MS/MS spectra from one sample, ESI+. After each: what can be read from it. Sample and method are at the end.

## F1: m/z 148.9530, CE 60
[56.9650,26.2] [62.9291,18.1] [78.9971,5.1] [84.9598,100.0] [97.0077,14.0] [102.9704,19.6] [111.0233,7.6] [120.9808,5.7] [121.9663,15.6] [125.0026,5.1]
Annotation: Reads as inorganic or metal-containing ion. This scan alone may not settle the call. Confidence 0.78. The spectrum may be mixed. Retention time: 810 s.

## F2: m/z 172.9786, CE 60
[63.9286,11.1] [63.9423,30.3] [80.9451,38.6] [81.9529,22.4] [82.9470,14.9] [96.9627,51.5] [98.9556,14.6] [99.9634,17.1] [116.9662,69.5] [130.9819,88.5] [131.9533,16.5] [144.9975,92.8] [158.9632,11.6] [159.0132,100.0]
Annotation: Reads as inorganic or metal-containing ion. Confidence 0.80. The spectrum may be mixed. Retention time: 812 s.

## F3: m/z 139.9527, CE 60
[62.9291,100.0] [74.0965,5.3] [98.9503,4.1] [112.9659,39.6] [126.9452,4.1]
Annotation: Reads as inorganic or metal-containing ion. Confidence 0.80. Retention time: 804 s.

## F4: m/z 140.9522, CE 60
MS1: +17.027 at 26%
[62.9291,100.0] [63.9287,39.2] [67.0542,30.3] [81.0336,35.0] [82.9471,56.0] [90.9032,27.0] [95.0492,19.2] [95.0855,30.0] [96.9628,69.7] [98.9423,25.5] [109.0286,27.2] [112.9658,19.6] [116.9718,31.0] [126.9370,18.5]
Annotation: Reads as inorganic or metal-containing ion. This scan alone may not settle the call. Confidence 0.78. Retention time: 806 s.

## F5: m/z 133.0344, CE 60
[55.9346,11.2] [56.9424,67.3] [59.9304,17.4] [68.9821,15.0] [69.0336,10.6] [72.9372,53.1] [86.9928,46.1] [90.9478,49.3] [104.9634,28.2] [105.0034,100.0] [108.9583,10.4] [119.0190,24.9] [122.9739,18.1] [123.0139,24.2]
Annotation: Likely magnesium adduct ion: MgC3H9O4+. Confidence 0.97. The spectrum may be mixed. Retention time: 811 s.

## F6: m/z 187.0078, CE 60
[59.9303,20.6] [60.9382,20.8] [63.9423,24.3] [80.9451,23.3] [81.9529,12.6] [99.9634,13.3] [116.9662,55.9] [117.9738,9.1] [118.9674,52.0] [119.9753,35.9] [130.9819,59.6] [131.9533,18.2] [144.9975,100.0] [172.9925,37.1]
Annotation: Reads as inorganic or metal-containing ion. Confidence 0.80. The spectrum may be mixed. Retention time: 810 s.

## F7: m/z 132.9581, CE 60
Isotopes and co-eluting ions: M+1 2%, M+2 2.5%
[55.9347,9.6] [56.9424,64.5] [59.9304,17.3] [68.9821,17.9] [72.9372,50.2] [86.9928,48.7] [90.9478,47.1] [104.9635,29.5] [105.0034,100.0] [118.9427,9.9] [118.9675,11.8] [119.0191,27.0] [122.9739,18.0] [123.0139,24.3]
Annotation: Reads as inorganic or metal-containing ion. Confidence 0.80. Retention time: 809 s.

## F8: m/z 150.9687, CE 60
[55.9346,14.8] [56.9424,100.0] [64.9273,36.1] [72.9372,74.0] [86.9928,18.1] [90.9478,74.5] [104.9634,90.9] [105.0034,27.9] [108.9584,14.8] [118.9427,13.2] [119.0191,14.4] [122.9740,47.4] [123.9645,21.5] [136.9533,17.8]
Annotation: Likely iron adduct ion: FeC2H7O4+. Confidence 0.97. The spectrum may be mixed. Retention time: 809 s.

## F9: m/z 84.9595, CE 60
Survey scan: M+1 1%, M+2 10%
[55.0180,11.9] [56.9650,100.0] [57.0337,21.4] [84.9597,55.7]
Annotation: Reads as inorganic or metal-containing ion. Confidence 0.80. Retention time: 805 s.

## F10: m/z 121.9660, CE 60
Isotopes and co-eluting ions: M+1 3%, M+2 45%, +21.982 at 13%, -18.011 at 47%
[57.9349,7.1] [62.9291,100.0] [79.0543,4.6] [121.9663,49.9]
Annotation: Reads as inorganic or metal-containing ion. Confidence 0.80. Retention time: 808 s.

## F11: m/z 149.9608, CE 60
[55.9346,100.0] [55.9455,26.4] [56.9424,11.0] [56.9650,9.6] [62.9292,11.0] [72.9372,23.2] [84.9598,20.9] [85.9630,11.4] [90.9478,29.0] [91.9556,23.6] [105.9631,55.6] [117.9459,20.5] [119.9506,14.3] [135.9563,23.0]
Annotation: Reads as inorganic or metal-containing ion. Confidence 0.80. The spectrum may be mixed. Retention time: 812 s.

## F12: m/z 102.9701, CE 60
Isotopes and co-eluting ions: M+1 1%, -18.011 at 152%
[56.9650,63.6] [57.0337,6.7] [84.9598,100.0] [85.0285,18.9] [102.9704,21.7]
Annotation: Reads as inorganic or metal-containing ion. Confidence 0.80. Retention time: 811 s.

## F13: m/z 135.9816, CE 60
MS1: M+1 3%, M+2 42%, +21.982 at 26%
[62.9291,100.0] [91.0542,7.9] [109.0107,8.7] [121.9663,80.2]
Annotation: Reads as inorganic or metal-containing ion. Confidence 0.80. Retention time: 812 s.

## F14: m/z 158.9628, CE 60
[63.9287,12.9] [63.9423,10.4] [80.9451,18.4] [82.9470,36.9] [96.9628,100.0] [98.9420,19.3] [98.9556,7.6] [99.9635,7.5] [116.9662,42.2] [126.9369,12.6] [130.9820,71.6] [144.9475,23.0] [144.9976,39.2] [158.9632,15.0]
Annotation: Reads as inorganic or metal-containing ion. Confidence 0.80. The spectrum may be mixed. Retention time: 810 s.

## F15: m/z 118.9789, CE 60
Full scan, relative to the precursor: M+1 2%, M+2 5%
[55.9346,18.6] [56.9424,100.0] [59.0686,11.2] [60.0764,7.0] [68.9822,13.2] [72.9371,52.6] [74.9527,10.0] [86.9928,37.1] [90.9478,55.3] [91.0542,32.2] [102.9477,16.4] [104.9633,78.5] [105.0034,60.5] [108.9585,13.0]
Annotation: Likely iron adduct ion: FeC2H7O2+. Confidence 0.97. Retention time: 805 s.

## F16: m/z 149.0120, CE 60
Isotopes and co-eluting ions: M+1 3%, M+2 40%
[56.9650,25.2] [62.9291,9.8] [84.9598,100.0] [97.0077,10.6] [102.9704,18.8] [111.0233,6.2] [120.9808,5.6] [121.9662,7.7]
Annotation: Likely calcium adduct ion: CaC3H9O4+. Confidence 0.54. Retention time: 808 s.

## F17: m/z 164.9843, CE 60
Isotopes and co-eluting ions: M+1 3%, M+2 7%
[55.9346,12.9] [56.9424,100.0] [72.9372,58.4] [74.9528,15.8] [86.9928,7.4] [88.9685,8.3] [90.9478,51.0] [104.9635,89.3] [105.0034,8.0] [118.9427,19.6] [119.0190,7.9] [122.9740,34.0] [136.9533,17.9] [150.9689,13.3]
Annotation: Reads as inorganic or metal-containing ion. Confidence 0.80. Retention time: 805 s.

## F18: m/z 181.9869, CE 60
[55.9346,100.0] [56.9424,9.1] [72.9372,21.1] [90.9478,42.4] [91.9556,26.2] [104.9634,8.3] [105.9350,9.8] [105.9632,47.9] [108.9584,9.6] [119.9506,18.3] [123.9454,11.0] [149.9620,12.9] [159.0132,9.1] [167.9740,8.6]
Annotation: Reads as inorganic or metal-containing ion. Confidence 0.80. The spectrum may be mixed. Retention time: 804 s.

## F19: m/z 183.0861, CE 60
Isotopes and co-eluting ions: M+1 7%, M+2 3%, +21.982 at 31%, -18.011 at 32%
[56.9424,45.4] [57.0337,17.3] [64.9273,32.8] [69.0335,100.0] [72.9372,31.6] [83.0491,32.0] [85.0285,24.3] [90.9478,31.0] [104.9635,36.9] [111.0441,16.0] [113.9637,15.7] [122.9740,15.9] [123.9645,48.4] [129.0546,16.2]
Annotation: [M+H]+ of C6H14O6; a weak lead is Mannitol, OCC(O)C(O)C(O)C(O)CO or something close to it. Much of the strong signal is not assigned to this ion. Retention time: 807 s.

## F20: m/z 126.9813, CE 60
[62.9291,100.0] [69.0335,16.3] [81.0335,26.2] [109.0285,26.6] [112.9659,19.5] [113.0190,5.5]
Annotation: Likely copper adduct ion: CuC2H8O2+. Confidence 0.94. The spectrum may be mixed. Retention time: 812 s.

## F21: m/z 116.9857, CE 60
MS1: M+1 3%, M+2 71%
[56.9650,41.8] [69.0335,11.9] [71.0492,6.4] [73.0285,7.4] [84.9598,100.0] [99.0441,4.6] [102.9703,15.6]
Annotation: Reads as inorganic or metal-containing ion. Confidence 0.80. Retention time: 812 s.

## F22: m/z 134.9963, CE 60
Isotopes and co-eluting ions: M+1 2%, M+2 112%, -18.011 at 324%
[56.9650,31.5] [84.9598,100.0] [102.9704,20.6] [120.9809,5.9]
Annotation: Likely calcium adduct ion: CaC2H7O4+. Confidence 0.78. Retention time: 807 s.

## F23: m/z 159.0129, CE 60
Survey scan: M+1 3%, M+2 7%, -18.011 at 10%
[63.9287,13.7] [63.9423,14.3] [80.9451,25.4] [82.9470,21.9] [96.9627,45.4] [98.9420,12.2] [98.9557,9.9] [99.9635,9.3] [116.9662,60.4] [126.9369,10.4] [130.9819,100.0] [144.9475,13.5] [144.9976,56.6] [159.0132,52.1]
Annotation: Reads as inorganic or metal-containing ion. Confidence 0.80. Retention time: 812 s.

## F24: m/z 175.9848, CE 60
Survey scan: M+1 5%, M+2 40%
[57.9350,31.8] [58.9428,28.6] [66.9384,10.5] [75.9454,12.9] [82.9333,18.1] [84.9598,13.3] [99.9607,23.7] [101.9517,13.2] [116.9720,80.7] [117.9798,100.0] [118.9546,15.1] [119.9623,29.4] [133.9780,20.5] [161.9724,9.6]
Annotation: Reads as inorganic or metal-containing ion. Confidence 0.80. Retention time: 810 s.

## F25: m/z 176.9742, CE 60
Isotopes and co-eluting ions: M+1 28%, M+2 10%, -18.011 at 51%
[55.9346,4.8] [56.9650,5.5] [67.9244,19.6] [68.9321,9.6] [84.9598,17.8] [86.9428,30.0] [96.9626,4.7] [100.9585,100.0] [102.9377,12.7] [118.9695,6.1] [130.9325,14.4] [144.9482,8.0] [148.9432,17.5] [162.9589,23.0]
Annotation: Reads as inorganic or metal-containing ion. Confidence 0.80. Retention time: 806 s.

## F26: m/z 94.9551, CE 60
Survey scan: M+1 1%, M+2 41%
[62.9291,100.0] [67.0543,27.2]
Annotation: Losses from the precursor: CH4O to 62.9291. Formula: undetermined. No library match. Retention time: 804 s.

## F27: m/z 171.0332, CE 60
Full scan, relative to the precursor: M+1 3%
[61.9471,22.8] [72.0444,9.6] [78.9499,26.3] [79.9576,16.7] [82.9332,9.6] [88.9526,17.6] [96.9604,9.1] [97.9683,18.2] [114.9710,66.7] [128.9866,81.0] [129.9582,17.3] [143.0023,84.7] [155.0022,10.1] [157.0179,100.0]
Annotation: Reads as inorganic or metal-containing ion. Confidence 0.80. Retention time: 805 s.

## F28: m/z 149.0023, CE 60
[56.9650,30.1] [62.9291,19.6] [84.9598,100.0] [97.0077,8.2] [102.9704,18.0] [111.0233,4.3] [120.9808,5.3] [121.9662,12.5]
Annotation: Likely calcium adduct ion: CaC5H5N2O+. Confidence 0.70. The spectrum may be mixed. Retention time: 809 s.

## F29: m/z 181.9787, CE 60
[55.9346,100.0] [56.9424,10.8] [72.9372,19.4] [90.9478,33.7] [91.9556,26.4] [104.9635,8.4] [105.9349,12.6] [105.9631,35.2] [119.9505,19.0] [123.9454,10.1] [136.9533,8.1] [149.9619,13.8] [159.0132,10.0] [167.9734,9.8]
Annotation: Reads as inorganic or metal-containing ion. Confidence 0.80. The spectrum may be mixed. Retention time: 806 s.

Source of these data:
Acquired on: Thermo Q Exactive Orbitrap
This injection: method: positive mode, data-dependent top5 MS2; run type: pooled QC; material: Plant; chromatography: Reversed phase; ACQUITY UPLC BEH C18 (100 x 2.1mm,1.7um)
Title: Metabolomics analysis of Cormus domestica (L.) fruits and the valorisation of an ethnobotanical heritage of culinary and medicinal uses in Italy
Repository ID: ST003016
